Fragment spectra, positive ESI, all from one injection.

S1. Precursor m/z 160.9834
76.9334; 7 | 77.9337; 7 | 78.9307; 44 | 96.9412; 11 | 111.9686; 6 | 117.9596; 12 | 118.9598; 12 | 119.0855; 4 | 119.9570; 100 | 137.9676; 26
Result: Likely inorganic or metal-containing ion. Estimated probability 0.80. Observed at 2.3 min.

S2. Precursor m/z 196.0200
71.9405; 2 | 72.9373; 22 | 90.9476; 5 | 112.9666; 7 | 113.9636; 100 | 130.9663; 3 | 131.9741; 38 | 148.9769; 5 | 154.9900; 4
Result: Likely inorganic or metal-containing ion. Estimated probability 0.80. Observed at 6.0 min.

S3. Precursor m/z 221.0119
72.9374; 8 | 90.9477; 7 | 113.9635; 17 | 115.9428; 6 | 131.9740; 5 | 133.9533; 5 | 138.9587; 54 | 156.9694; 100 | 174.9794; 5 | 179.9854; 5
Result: Likely inorganic or metal-containing ion. Estimated probability 0.80. Observed at 6.0 min.

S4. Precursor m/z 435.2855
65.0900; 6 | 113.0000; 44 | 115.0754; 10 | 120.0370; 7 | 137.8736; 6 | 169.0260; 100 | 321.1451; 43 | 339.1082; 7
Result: Tentative formulas, best first: C22H44O6P+ 0.19. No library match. Observed at 2.5 min.

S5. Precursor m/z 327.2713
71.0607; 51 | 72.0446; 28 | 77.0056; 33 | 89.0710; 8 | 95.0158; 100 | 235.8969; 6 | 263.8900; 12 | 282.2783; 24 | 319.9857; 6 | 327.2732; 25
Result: Formula: undetermined. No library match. Observed at 2.7 min.

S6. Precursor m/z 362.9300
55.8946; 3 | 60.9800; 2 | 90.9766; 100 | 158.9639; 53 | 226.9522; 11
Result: Likely salt cluster ion: C2H9O10SNa6+. Estimated probability 0.97. Observed at 5.8 min.

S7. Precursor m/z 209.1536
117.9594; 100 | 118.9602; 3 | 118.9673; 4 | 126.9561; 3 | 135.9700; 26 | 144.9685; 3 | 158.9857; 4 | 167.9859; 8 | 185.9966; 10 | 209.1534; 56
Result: Ion formula probably C13H21O2+. Another ion of the same compound would help confirm this. Some main peaks are unassigned, so the spectrum may be mixed. Observed at 2.4 min.

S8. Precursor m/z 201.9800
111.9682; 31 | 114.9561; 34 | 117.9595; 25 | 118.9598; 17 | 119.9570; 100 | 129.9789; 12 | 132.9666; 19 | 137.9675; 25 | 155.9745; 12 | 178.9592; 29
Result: Likely inorganic or metal-containing ion. Estimated probability 0.80. Observed at 6.0 min.

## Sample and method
Instrument: Q Exactive
Study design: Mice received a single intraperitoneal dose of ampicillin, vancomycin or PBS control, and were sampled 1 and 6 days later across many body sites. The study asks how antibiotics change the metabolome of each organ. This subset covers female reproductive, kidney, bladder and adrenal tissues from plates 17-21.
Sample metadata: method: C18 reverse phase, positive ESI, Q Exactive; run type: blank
Project: ABX 3D Mouse Plates 17-21
